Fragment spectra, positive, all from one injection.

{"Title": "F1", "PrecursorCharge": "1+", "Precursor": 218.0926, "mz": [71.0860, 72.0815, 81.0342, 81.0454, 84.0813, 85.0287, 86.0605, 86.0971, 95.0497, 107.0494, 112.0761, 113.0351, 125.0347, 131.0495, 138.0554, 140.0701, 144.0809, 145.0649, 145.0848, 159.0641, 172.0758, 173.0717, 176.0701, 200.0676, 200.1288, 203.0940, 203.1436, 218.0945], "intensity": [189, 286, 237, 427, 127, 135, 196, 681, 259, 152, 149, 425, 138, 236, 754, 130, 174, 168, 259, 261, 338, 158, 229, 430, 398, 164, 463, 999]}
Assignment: Likely formula C11H11N3O2 ([M+H]+, ion C11H12N3O2+). It comes off at 4.7 min.

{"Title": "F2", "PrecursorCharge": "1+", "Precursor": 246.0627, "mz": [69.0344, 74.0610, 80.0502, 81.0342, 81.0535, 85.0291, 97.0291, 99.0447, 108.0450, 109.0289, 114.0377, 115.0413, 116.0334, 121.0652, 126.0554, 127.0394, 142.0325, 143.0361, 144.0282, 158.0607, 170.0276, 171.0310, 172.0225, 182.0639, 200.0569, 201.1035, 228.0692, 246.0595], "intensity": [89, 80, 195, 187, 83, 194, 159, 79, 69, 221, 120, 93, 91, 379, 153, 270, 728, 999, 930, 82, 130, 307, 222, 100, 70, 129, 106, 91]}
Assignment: Tentative composition C9H13N2O4S+. The selected precursor is its M+1 isotope peak. It comes off at 4.7 min.

{"Title": "F3", "PrecursorCharge": "1+", "Precursor": 236.0920, "mz": [69.0341, 80.0500, 85.0290, 86.0607, 107.0496, 120.0812, 124.0760, 142.0499, 145.0652, 146.0598, 148.0759, 152.0708, 153.0408, 159.0650, 172.0754, 177.0547, 178.0863, 190.0994, 192.0654, 194.0816, 200.0710, 201.0754, 208.0969, 218.0806, 219.0827, 219.1130, 226.0596, 236.0932], "intensity": [57, 76, 60, 103, 78, 105, 62, 112, 83, 92, 105, 121, 67, 93, 79, 58, 95, 137, 212, 148, 999, 172, 74, 413, 100, 60, 91, 361], "label": ["C4H5O+ (C8H9NO3 lost)", "C5H6N+ (C7H8O4 lost)", "C4H5O2+ (C8H9NO2 lost)", "C4H8NO+ (C8H6O3 lost)", "C7H7O+ (C5H7NO3 lost)", "C8H10N+ (C4H4O4 lost)", "C7H10NO+ (C5H4O3 lost)", "C6H8NO3+ (C6H6O lost)", "C10H9O+ (C2H5NO3 lost)", "C9H8NO+ (C3H6O3 lost)", "C9H10NO+ (C3H4O3 lost)", "C8H10NO2+ (C4H4O2 lost)", "", "C7H11O4+ (C5H3N lost)", "", "C10H9O3+ (C2H5NO lost)", "C10H12NO2+ (C2H2O2 lost)", "", "C10H10NO3+ (C2H4O lost)", "C10H12NO3+ (C2H2O lost)", "C12H10NO2+ (2 H2O lost)", "", "C11H14NO3+ (CO lost)", "", "", "", "", "C12H14NO4+ (precursor)"]}
Assignment: Likely formula C12H13NO4 ([M+H]+, ion C12H14NO4+). (p = 0.82). It comes off at 4.7 min.

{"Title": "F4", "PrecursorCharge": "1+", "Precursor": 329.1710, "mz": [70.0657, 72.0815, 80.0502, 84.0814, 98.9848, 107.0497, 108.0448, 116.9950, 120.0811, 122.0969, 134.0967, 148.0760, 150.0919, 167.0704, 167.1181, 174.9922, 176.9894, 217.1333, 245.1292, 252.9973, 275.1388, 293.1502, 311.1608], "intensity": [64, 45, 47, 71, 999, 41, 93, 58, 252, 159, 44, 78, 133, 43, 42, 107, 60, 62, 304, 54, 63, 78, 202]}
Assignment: Likely formula C15H24N2O6 ([M+H]+, ion C15H25N2O6+). It comes off at 4.7 min.

{"Title": "F5", "PrecursorCharge": "1+", "Precursor": 456.2089, "mz": [69.0343, 70.0659, 84.0452, 84.0813, 85.0290, 86.0971, 97.0291, 97.0656, 99.0443, 107.0496, 110.0716, 115.0759, 116.0712, 120.0814, 127.0393, 136.0620, 200.1379, 277.1291, 285.1442, 328.1846, 329.1877], "intensity": [60, 252, 71, 133, 230, 243, 140, 70, 45, 59, 47, 643, 49, 60, 63, 43, 63, 147, 63, 999, 155], "label": ["C4H5O+", "", "", "", "C4H5O2+", "", "C5H5O2+", "C6H9O+", "C5H7O2+", "C7H7O+", "", "C6H11O2+", "", "", "C6H7O3+", "", "", "C12H21O7+ (C6H13NO5 lost)", "", "", ""]}
Assignment: Tentative composition C18H34NO12+. A better scan would help confirm this. (p = 0.89). It comes off at 4.7 min.

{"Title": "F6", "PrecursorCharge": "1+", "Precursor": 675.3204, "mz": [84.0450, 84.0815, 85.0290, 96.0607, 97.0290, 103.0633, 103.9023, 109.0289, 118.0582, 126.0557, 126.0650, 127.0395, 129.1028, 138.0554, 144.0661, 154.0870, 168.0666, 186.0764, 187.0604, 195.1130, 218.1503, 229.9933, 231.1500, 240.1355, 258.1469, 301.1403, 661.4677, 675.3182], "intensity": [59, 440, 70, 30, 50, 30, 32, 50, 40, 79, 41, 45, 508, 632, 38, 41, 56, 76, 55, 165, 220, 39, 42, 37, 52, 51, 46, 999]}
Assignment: Small ions: 168.0666 C8H10NO3+, 154.0870 C8H12NO2+, 144.0661 C6H10NO3+, 138.0554 C7H8NO2+, 129.1028 C6H13N2O+, 127.0395 C6H7O3+, 126.0557 C6H8NO2+, 109.0289 C6H5O2+, 97.0290 C5H5O2+, 85.0290 C4H5O2+, 84.0815 C5H10N+, 84.0450 C4H6NO+. Possible markers: 84.0815 (lysine or pipecolate immonium). It comes off at 4.8 min.

{"Title": "F7", "PrecursorCharge": "1+", "Precursor": 104.0711, "mz": [53.0395, 56.0502, 58.0660, 60.0817, 69.0342, 69.0705, 77.0393, 79.0549, 86.0607, 87.0447, 88.0480, 95.0498, 104.0710], "intensity": [73, 43, 200, 147, 215, 60, 58, 202, 279, 999, 59, 80, 111], "label": ["", "C3H6N+ (CH4O2 lost)", "C3H8N+ (CH2O2 lost)", "C3H10N+ (CO2 lost)", "C4H5O+ (H2O + NH3 lost)", "", "", "", "C4H8NO+ (H2O lost)", "C4H7O2+ (NH3 lost)", "", "", "C4H10NO2+ (precursor)"]}
Assignment: Tentatively gamma-Aminobutyric acid, NCCCC(=O)O or a related isomer (C4H9NO2, [M+H]+). (p = 0.51). It comes off at 4.8 min.
Candidates for C4H9NO2 [M+H]+, with the chance of each: gamma-Aminobutyric acid, NCCCC(=O)O 0.39; something else 0.61

{"Title": "F8", "PrecursorCharge": "1+", "Precursor": 172.0970, "mz": [67.0550, 69.0344, 70.0660, 71.0500, 72.0452, 81.0343, 81.0705, 85.0292, 89.0718, 95.0502, 95.0609, 98.0608, 99.0448, 109.0764, 112.0762, 122.0606, 126.0555, 126.0918, 127.0394, 127.0762, 131.0858, 137.0598, 137.0711, 144.0661, 144.0805, 154.0866, 155.0819, 172.0975], "intensity": [139, 237, 742, 160, 254, 175, 190, 256, 212, 155, 330, 194, 183, 134, 851, 133, 804, 714, 130, 165, 197, 207, 221, 137, 139, 999, 139, 722], "label": ["C5H7+ (C3H7NO3 lost)", "C4H5O+ (C4H9NO2 lost)", "C4H8N+ (C4H6O3 lost)", "C4H7O+ (C4H7NO2 lost)", "C3H6NO+ (C5H8O2 lost)", "C5H5O+ (C3H9NO2 lost)", "C6H9+ (C2H5NO3 lost)", "C4H5O2+ (C4H9NO lost)", "", "C6H7O+ (C2H7NO2 lost)", "", "C5H8NO+ (C3H6O2 lost)", "C5H7O2+ (C3H7NO lost)", "", "C6H10NO+ (C2H4O2 lost)", "C7H8NO+ (CH6O2 lost)", "C6H8NO2+ (C2H6O lost)", "C7H12NO+ (CH2O2 lost)", "C6H7O3+ (C2H7N lost)", "C7H11O2+ (CH3NO lost)", "", "C8H9O2+ (H2O + NH3 lost)", "", "C6H10NO3+ (C2H4 lost)", "", "C8H12NO2+ (H2O lost)", "", "C8H14NO3+ (precursor)"]}
Assignment: Likely formula C8H13NO3 ([M+H]+, ion C8H14NO3+). (p = 0.83). It comes off at 4.8 min.

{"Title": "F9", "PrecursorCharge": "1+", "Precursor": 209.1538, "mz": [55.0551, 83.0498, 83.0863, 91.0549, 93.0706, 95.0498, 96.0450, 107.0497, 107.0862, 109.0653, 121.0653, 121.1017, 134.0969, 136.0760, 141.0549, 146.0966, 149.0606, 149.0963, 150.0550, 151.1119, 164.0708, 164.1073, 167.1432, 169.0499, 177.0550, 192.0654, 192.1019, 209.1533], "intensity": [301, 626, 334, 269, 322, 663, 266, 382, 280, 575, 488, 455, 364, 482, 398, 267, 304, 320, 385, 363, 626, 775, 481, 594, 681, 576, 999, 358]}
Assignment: Mass differences fit C2H2O to 167.1432. Small ions: 164.1073 C10H14NO+, 149.0963 C10H13O+, 136.0760 C8H10NO+, 134.0969 C9H12N+, 121.1017 C9H13+, 121.0653 C8H9O+, 109.0653 C7H9O+, 107.0862 C8H11+, 107.0497 C7H7O+, 95.0498 C6H7O+, 93.0706 C7H9+, 91.0549 C7H7+, 83.0863 C6H11+, 83.0498 C5H7O+. Possible markers: 136.0760 (tyrosine immonium), 91.0549 (benzyl or tropylium). It comes off at 4.8 min.

{"Title": "F10", "PrecursorCharge": "1+", "Precursor": 324.1063, "mz": [69.0343, 70.0660, 85.0291, 86.0971, 91.0394, 97.0291, 107.0497, 127.0394, 145.0498, 162.0552, 163.0599, 219.1343, 324.1061], "intensity": [41, 32, 222, 230, 24, 35, 177, 69, 75, 585, 207, 135, 999], "label": ["C4H5O+", "C4H8N+", "C4H5O2+", "C5H12N+", "C3H7O3+", "C5H5O2+", "C7H7O+", "C6H7O3+ (C7H12NNaO4 lost)", "C6H9O4+ (C7H10NNaO3 lost)", "C9H8NO2+ (C4H11NaO5 lost)", "", "", "C13H19NNaO7+ (precursor)"]}
Assignment: Likely formula C13H19NO7 ([M+Na]+, ion C13H19NNaO7+). This ion alone may not settle the call. (p = 0.78). It comes off at 4.8 min.

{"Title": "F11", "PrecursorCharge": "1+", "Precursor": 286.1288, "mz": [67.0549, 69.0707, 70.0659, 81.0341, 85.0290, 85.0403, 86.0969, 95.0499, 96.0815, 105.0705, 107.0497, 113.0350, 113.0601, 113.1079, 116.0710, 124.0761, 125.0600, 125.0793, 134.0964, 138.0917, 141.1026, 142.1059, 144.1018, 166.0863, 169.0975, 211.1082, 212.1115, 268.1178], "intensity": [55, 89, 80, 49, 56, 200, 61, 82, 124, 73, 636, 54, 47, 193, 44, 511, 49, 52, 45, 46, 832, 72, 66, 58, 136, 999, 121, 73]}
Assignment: Tentative composition C13H20NO6+. A better scan would help confirm this. Much of the strong signal is not assigned to this ion. It comes off at 4.9 min.

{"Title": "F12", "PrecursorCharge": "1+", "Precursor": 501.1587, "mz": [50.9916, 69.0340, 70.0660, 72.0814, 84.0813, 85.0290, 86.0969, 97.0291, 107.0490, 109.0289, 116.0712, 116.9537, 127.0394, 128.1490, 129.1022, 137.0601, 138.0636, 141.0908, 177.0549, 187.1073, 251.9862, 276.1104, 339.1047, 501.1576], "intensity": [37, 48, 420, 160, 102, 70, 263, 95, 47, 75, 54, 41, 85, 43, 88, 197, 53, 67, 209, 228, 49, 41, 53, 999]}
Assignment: Small ions: 127.0394 C6H7O3+, 116.0712 C5H10NO2+, 109.0289 C6H5O2+, 97.0291 C5H5O2+, 86.0969 C5H12N+, 85.0290 C4H5O2+, 84.0813 C5H10N+, 72.0814 C4H10N+, 69.0340 C4H5O+. Possible markers: 86.0969 (leucine or isoleucine immonium), 84.0813 (lysine or pipecolate immonium). It comes off at 4.9 min.

{"Title": "F13", "PrecursorCharge": "1+", "Precursor": 347.1451, "mz": [84.0452, 96.0451, 98.0607, 107.0495, 126.0554, 138.0553, 139.0587, 144.0659, 162.0767, 168.0659, 186.0765], "intensity": [70, 105, 80, 95, 181, 999, 72, 165, 74, 300, 172], "label": ["C4H6NO+", "C5H6NO+", "C5H8NO+", "C7H7O+", "C6H8NO2+", "C7H8NO2+", "", "C6H10NO3+", "C6H12NO4+ (C8H11NO4 lost)", "C8H10NO3+ (C6H13NO5 lost)", "C8H12NO4+ (C6H11NO4 lost)"]}
Assignment: [M+H-H2O]+ of C14H24N2O9; best candidate, uncertain: (NAM)-A, CC(=O)NC1C(O)OC(CO)C(O)C1OC(C)C(=O)NC(C)C(=O)O. Class: Organooxygen compounds. (p = 0.50). It comes off at 4.9 min.
Candidates for C14H24N2O9 [M+H-H2O]+, with the chance of each: (NAM)-A, CC(=O)NC1C(O)OC(CO)C(O)C1OC(C)C(=O)NC(C)C(=O)O 0.50; something else 0.50

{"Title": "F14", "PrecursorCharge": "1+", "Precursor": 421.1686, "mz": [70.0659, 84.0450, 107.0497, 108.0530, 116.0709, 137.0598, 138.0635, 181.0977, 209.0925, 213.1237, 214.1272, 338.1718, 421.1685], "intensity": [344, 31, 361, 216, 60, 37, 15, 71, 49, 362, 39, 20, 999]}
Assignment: Small ions: 116.0709 C5H10NO2+, 107.0497 C7H7O+, 84.0450 C4H6NO+, 70.0659 C4H8N+. Possible markers: 70.0659 (proline immonium). It comes off at 4.9 min.

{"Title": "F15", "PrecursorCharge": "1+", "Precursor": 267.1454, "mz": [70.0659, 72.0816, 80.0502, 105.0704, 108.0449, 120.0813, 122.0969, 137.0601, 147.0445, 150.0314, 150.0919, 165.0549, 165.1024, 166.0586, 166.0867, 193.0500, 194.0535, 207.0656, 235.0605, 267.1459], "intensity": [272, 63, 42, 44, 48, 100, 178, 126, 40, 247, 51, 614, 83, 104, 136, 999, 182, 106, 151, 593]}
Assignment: Small ions: 150.0919 C9H12NO+, 122.0969 C8H12N+, 120.0813 C8H10N+. It comes off at 5.0 min.

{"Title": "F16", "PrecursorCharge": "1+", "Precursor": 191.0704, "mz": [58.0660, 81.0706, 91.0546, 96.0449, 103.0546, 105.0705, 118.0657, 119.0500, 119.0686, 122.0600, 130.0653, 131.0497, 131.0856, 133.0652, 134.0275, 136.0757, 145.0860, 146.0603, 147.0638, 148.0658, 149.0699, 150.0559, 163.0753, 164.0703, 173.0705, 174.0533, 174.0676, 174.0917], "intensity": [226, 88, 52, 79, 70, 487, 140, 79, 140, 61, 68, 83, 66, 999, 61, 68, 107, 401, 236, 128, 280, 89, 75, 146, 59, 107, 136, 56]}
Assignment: Composition C11H11O3+; not identified further. It comes off at 5.0 min.

{"Title": "F17", "PrecursorCharge": "1+", "Precursor": 259.1179, "mz": [55.0551, 69.0343, 72.0815, 73.0655, 81.0342, 97.0291, 99.0446, 101.0603, 107.0497, 108.0811, 127.0394, 128.0710, 154.0865, 187.0606], "intensity": [47, 137, 150, 354, 101, 49, 50, 366, 771, 50, 42, 76, 999, 50], "label": ["C4H7+", "C4H5O+ (C8H14O5 lost)", "", "C4H9O+ (C8H10O5 lost)", "C5H5O+ (C7H14O5 lost)", "C5H5O2+ (C7H14O4 lost)", "C5H7O2+ (C7H12O4 lost)", "C5H9O2+ (C7H10O4 lost)", "C7H7O+ (C5H12O5 lost)", "", "C6H7O3+ (C6H12O3 lost)", "", "", "C8H11O5+ (C4H8O lost)"]}
Assignment: Composition C12H19O6+; not identified further. This ion alone may not settle the call. (p = 0.94). It comes off at 5.0 min.

{"Title": "F18", "PrecursorCharge": "1+", "Precursor": 280.1406, "mz": [99.0447, 117.0550, 149.0235, 150.0270, 164.0935, 165.0976, 280.1409], "intensity": [43, 64, 71, 68, 999, 81, 169], "label": ["C5H7O2+ (C7H11N5O lost)", "C5H9O3+ (C7H9N5 lost)", "C8H5O3+ (C4H13N5 lost)", "", "C7H10N5+ (C5H8O3 lost)", "", "C12H18N5O3+ (precursor)"]}
Assignment: Likely formula C12H17N5O3 ([M+H]+, ion C12H18N5O3+). (p = 0.76). It comes off at 5.0 min.

{"Title": "F19", "PrecursorCharge": "1+", "Precursor": 349.1131, "mz": [69.0343, 71.0498, 81.0342, 83.0134, 85.0291, 97.0291, 99.0447, 107.0499, 108.0447, 109.0290, 127.0395, 130.0654, 144.0811, 145.0500, 146.0609, 156.0809, 170.0635, 173.0449, 187.0606, 188.0647, 188.0718, 229.0982, 271.0810, 301.1188, 331.0955, 331.1311, 332.1104, 349.1108], "intensity": [366, 55, 416, 96, 906, 332, 206, 78, 58, 238, 600, 65, 62, 135, 92, 60, 175, 111, 999, 57, 77, 108, 58, 48, 67, 48, 78, 211], "label": ["C4H5O+", "C4H7O+", "C5H5O+", "C4H3O2+", "C4H5O2+", "C5H5O2+", "C5H7O2+", "C7H7O+", "", "C6H5O2+", "C6H7O3+", "", "", "C6H9O4+", "", "", "", "C7H9O5+ (C7H12O5 lost)", "C8H11O5+ (C6H10O5 lost)", "", "", "", "", "", "", "", "", "C14H21O10+ (precursor)"]}
Assignment: Tentative composition C14H21O10+. (p = 0.81). It comes off at 5.0 min.

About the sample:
Source: Cyrtopodium glutiniferum
MS platform: Q Exactive Plus
Study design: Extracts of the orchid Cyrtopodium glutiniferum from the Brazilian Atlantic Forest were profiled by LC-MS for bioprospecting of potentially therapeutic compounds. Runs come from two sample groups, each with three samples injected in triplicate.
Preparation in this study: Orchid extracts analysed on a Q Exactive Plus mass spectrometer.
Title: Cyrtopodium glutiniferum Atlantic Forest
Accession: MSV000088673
